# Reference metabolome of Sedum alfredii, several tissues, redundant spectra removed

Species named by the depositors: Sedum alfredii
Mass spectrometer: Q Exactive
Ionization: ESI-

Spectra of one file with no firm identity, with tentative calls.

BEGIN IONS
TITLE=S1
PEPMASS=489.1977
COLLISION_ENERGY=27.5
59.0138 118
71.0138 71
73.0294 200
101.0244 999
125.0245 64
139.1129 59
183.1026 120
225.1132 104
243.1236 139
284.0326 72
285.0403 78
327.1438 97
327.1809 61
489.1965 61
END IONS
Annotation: Likely formula C22H34O12 ([M-H]-, ion C22H33O12-). (p = 0.77).
Peaks:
59.0138 C2H3O2-
71.0138 C3H3O2-
73.0294 C3H5O2-
101.0244 C4H5O3-
125.0245 C6H5O3-
139.1129 C9H15O-
183.1026 C10H15O3-
225.1132 C12H17O4-
489.1965 C22H33O12- (precursor)

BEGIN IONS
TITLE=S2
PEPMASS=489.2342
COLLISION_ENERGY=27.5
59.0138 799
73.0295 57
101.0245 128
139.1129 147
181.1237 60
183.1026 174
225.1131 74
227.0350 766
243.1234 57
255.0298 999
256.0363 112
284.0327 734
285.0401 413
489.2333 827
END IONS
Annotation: Ion formula probably C23H37O11-. (p = 0.51).
Peaks:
59.0138 C2H3O2-
73.0295 C3H5O2-
101.0245 C4H5O3-
139.1129 C9H15O-
181.1237 C11H17O2-
183.1026 C10H15O3-
225.1131 C12H17O4-
227.0350 C13H7O4-
489.2333 C23H37O11- (precursor)

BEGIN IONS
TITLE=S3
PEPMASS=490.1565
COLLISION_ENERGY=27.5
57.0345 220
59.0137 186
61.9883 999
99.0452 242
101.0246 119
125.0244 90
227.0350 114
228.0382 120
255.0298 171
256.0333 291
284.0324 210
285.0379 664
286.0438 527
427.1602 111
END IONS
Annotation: By mass alone: 125.0244 C6H5O3-, 101.0246 C4H5O3-, 99.0452 C5H7O2-, 59.0137 C2H3O2-, 57.0345 C3H5O-. No formula scored well. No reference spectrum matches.
